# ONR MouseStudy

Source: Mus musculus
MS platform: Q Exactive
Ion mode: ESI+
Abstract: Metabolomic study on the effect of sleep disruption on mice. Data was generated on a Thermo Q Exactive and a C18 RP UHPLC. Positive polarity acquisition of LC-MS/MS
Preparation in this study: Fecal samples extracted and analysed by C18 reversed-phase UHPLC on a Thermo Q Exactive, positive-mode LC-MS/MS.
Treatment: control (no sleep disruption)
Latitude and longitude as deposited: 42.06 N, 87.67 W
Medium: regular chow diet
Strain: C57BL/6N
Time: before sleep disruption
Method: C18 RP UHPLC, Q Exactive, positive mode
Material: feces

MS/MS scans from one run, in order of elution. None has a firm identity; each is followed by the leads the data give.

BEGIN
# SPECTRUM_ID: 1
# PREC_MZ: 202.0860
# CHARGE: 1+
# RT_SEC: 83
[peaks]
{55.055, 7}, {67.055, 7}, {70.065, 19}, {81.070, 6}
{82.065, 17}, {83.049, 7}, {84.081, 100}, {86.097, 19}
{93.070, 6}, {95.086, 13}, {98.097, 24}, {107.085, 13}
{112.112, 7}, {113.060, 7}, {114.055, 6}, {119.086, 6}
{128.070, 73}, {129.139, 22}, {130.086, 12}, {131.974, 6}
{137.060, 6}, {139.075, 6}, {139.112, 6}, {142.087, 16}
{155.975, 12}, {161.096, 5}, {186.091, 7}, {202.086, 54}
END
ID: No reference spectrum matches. Tentative formulas, best first: C12H12NO2+ (score 0.73, explains 83%). Under C12H12NO2+: main product ions: 137.060 C8H9O2+, 119.086 C9H11+, 114.055 C5H8NO2+, 113.060 C6H9O2+, 93.070 C7H9+, 83.049 C5H7O+, 82.065 C5H8N+, 81.070 C6H9+, 70.065 C4H8N+, 67.055 C5H7+, 55.055 C4H7+.

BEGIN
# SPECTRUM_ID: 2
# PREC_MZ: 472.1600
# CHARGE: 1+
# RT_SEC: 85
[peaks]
{70.065, 19} (C4H8N+), {72.081, 9} (C4H10N+), {74.060, 2}, {84.044, 9} (C4H6NO+)
{84.081, 13} (C5H10N+), {86.097, 17} (C5H12N+), {102.055, 8} (C4H8NO2+), {110.071, 7} (C5H8N3+)
{116.071, 6} (C5H10NO2+), {120.044, 3}, {129.102, 11} (C6H13N2O+), {130.050, 2}
{130.086, 8} (C6H12NO2+), {141.066, 8} (C6H9N2O2+), {147.113, 9} (C6H15N2O2+), {159.077, 5} (C6H11N2O3+)
{165.064, 1}, {178.072, 100}, {179.075, 8}, {185.165, 6}
{187.071, 8} (C7H11N2O4+), {200.139, 2}, {213.161, 2}, {260.197, 7}
{297.110, 3}, {315.117, 2}, {340.225, 2}, {472.154, 3} (C20H22N7O7+ (precursor))
END
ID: [M+H]+ of C20H21N7O7; best candidate, uncertain: 10-Formyldihydrofolate, Nc1nc2c(c(=O)[nH]1)N=C(CN(C=O)c1ccc(C(=O)NC(CCC(=O)O)C(=O)O)cc1)CN2. Class: Carboxylic acids and derivatives. Estimated probability 0.65.
Structure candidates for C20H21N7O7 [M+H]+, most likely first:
10-Formyldihydrofolate, Nc1nc2c(c(=O)[nH]1)N=C(CN(C=O)c1ccc(C(=O)NC(CCC(=O)O)C(=O)O)cc1)CN2: 65%
Nc1nc2c(c(=O)[nH]1)N=C(CNc1ccc(C(=O)NC(CCC(=O)OC=O)C(=O)O)cc1)CN2: 7%
Nc1nc2c(c(=O)[nH]1)N(C=O)C(CNc1ccc(C(=O)NC(CCC(=O)O)C(=O)O)cc1)C=N2: 5%
Nc1nc2c(c(=O)[nH]1)N=C(CNc1ccc(C(=O)N(C=O)C(CCC(=O)O)C(=O)O)cc1)CN2: 4%
not listed: 19%

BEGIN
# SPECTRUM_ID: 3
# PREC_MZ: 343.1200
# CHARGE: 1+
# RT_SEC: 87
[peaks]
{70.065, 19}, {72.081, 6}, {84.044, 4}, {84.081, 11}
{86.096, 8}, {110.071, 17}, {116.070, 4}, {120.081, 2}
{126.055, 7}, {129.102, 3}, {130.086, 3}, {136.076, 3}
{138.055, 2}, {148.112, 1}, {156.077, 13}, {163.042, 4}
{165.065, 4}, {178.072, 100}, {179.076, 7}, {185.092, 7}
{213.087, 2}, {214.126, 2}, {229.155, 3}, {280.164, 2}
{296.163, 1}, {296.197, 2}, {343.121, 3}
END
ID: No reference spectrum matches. Formula: undetermined. By mass alone: 86.096 C5H12N+, 84.081 C5H10N+, 72.081 C4H10N+, 70.065 C4H8N+.

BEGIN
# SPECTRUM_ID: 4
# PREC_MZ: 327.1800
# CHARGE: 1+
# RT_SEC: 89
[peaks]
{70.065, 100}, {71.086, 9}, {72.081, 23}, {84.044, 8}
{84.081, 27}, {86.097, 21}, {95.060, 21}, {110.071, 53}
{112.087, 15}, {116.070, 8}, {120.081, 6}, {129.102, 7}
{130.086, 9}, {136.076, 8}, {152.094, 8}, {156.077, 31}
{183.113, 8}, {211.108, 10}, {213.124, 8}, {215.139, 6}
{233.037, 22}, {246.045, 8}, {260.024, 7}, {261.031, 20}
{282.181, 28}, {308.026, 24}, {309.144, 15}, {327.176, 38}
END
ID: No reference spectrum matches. Formula: undetermined. By mass alone: 120.081 C8H10N+, 116.070 C5H10NO2+, 95.060 C5H7N2+, 86.097 C5H12N+, 84.081 C5H10N+, 84.044 C4H6NO+, 72.081 C4H10N+, 71.086 C5H11+, 70.065 C4H8N+.

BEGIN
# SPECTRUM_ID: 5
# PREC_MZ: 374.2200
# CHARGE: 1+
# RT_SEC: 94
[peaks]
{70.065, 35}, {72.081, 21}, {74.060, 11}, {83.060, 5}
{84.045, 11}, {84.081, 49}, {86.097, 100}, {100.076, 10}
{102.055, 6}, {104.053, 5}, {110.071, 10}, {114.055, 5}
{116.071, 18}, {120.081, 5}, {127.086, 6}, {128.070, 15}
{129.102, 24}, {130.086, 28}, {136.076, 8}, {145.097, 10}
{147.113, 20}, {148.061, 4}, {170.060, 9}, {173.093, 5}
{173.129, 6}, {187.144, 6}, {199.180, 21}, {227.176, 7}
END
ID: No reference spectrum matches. Formula: undetermined. By mass alone: 116.071 C5H10NO2+, 102.055 C4H8NO2+, 86.097 C5H12N+, 84.081 C5H10N+, 84.045 C4H6NO+, 74.060 C3H8NO+, 72.081 C4H10N+, 70.065 C4H8N+.

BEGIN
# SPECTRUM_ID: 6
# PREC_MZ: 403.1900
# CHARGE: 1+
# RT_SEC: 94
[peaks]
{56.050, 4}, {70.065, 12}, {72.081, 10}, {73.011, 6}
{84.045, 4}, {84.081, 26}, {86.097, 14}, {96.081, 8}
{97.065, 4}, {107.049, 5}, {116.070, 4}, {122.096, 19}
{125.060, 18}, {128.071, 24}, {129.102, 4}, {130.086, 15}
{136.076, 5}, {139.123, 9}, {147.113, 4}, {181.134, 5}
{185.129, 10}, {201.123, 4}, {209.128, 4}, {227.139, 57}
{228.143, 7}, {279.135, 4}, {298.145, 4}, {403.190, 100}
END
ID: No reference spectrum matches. Tentative formulas, best first: C18H31N2O6S+ (score 0.16, explains 100%). By mass alone: 139.123 C8H15N2+, 122.096 C8H12N+, 116.070 C5H10NO2+, 96.081 C6H10N+, 86.097 C5H12N+, 84.081 C5H10N+, 84.045 C4H6NO+, 72.081 C4H10N+, 70.065 C4H8N+, 56.050 C3H6N+.

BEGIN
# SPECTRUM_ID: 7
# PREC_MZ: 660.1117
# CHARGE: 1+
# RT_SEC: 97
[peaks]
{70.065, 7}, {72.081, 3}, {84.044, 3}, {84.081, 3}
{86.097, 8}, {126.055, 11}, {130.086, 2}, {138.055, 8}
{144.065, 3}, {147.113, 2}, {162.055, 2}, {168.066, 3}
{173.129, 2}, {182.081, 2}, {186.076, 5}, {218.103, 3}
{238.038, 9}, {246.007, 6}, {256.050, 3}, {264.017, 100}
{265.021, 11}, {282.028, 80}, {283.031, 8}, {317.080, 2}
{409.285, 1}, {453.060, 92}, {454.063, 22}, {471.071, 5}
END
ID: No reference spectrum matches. Formula: undetermined. By mass alone: 86.097 C5H12N+, 70.065 C4H8N+.

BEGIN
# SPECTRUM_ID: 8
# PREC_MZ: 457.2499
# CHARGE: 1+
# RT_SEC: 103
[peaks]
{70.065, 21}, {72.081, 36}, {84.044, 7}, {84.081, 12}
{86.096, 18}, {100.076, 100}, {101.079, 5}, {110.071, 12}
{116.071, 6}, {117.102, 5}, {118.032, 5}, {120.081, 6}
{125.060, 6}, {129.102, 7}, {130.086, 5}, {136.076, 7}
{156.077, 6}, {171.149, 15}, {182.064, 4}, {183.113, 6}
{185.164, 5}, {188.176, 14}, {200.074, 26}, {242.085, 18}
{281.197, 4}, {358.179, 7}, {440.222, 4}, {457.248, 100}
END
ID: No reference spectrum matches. Tentative formulas, best first: C17H37N4O10+ (score 0.32, explains 97%). By mass alone: 120.081 C8H10N+, 117.102 C5H13N2O+, 116.071 C5H10NO2+, 86.096 C5H12N+, 84.081 C5H10N+, 84.044 C4H6NO+, 72.081 C4H10N+, 70.065 C4H8N+.

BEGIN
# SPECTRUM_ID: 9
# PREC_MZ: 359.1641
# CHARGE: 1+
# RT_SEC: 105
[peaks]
{56.050, 2}, {70.065, 8} (C4H8N+), {72.081, 11} (C4H10N+), {84.044, 3}
{84.081, 100} (C5H10N+), {85.084, 6}, {86.097, 22} (C5H12N+), {101.071, 2}
{110.071, 2}, {116.071, 4}, {118.086, 3}, {120.081, 2}
{129.065, 2}, {129.102, 5} (C6H13N2O+), {130.086, 5} (C6H12NO2+), {132.102, 6} (C6H14NO2+)
{143.118, 6} (C7H15N2O+), {147.113, 4}, {182.128, 2}, {183.113, 3}
{196.144, 2}, {197.129, 3}, {295.147, 33} (C15H23N2O2S+ (loss of CH2O2 + H2O)), {296.150, 6}
{341.153, 87} (C16H25N2O4S+ (loss of H2O)), {341.219, 3}, {342.156, 18}, {359.163, 4} (C16H27N2O5S+ (precursor))
END
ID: Likely formula C16H26N2O5S ([M+H]+, ion C16H27N2O5S+). Estimated probability 0.75.

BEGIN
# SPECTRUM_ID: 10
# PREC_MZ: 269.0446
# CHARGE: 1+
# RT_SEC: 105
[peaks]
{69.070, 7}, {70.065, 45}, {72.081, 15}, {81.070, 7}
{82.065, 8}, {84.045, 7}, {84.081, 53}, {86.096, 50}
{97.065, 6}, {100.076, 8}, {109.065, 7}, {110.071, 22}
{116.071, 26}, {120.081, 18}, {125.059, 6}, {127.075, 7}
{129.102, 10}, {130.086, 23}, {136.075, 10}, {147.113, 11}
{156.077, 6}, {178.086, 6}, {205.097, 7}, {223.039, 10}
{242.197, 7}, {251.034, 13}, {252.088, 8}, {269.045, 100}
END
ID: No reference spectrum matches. Formula: undetermined. Neutral losses: H2O to 251.034, CH2O2 to 223.039. By mass alone: 120.081 C8H10N+, 116.071 C5H10NO2+, 86.096 C5H12N+, 84.081 C5H10N+, 84.045 C4H6NO+, 82.065 C5H8N+, 72.081 C4H10N+, 70.065 C4H8N+, 69.070 C5H9+.

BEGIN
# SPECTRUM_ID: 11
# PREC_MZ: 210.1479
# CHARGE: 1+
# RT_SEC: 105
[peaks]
{67.055, 10} (C5H7+), {69.070, 8} (C5H9+), {70.065, 18} (C4H8N+), {79.054, 7} (C6H7+)
{81.070, 9} (C6H9+), {83.086, 7} (C6H11+), {84.081, 21} (C5H10N+), {91.054, 7} (C7H7+)
{93.070, 8} (C7H9+), {95.049, 9} (C6H7O+), {97.065, 9} (C6H9O+), {99.080, 7} (C6H11O+)
{105.070, 10} (C8H9+), {107.086, 6} (C8H11+), {119.085, 8} (C9H11+ (loss of C3H9NO2)), {121.101, 9}
{131.086, 8} (C10H11+ (loss of C2H9NO2)), {133.101, 12}, {147.116, 8} (C11H15+ (loss of CH5NO2)), {148.113, 10} (C10H14N+ (loss of C2H6O2))
{149.096, 13} (C10H13O+ (loss of C2H7NO)), {150.066, 15}, {152.007, 10}, {162.022, 6}
{165.091, 8} (C10H13O2+ (loss of C2H7N)), {168.077, 31}, {193.122, 11} (C12H17O2+ (loss of NH3)), {210.149, 100} (C12H20NO2+ (precursor))
END
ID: Tentative composition C12H20NO2+. Estimated probability 0.62.

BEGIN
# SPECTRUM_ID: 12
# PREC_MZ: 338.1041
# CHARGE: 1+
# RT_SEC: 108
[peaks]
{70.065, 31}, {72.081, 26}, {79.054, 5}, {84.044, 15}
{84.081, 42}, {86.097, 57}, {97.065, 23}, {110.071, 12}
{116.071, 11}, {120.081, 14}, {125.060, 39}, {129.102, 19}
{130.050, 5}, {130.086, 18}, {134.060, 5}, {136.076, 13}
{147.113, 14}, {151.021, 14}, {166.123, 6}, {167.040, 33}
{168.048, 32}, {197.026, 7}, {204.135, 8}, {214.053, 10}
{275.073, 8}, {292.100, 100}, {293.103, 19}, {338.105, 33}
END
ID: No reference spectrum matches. Formula: undetermined. Neutral losses: CH2O2 to 292.100. By mass alone: 130.050 C5H8NO3+, 120.081 C8H10N+, 116.071 C5H10NO2+, 86.097 C5H12N+, 84.081 C5H10N+, 84.044 C4H6NO+, 79.054 C6H7+, 72.081 C4H10N+, 70.065 C4H8N+.

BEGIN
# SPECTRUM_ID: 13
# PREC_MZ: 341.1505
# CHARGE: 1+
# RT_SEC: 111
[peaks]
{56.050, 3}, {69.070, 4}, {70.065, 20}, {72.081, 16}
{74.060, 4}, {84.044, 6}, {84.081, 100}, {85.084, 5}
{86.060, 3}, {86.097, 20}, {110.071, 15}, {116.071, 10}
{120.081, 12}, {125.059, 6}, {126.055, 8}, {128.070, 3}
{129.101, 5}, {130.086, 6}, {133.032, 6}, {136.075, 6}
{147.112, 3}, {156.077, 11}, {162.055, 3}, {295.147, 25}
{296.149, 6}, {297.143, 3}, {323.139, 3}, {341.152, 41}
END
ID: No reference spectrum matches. Formula: undetermined. Neutral losses: CH2O2 to 295.147. By mass alone: 120.081 C8H10N+, 116.071 C5H10NO2+, 86.097 C5H12N+, 84.081 C5H10N+, 84.044 C4H6NO+, 72.081 C4H10N+, 70.065 C4H8N+.

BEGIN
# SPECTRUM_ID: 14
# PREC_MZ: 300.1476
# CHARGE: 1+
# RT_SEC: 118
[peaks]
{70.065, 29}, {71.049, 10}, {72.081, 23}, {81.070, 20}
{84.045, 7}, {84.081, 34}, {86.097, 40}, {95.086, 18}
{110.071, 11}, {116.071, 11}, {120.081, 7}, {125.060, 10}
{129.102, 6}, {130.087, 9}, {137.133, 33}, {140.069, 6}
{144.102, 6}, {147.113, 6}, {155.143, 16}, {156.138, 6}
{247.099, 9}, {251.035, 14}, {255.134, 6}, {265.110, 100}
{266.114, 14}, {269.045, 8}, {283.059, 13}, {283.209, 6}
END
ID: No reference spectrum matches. Tentative formulas, best first: C14H23ClN3O2+ (score 0.12, explains 84%). Neutral losses: H2O + NH3 to 265.110. By mass alone: 137.133 C10H17+, 120.081 C8H10N+, 116.071 C5H10NO2+, 95.086 C7H11+, 86.097 C5H12N+, 84.081 C5H10N+, 84.045 C4H6NO+, 81.070 C6H9+, 72.081 C4H10N+, 70.065 C4H8N+.

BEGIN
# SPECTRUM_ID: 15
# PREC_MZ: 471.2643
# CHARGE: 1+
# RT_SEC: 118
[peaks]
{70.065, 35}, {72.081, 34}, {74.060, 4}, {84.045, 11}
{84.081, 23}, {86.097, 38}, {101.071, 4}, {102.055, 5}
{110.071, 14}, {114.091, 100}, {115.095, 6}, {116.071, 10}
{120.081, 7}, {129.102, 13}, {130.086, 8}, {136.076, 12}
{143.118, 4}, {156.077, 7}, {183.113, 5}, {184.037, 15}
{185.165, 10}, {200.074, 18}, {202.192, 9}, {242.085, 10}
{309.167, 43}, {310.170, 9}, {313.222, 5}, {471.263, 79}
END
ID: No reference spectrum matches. Formula: undetermined. By mass alone: 120.081 C8H10N+, 116.071 C5H10NO2+, 86.097 C5H12N+, 84.081 C5H10N+, 84.045 C4H6NO+, 72.081 C4H10N+, 70.065 C4H8N+.
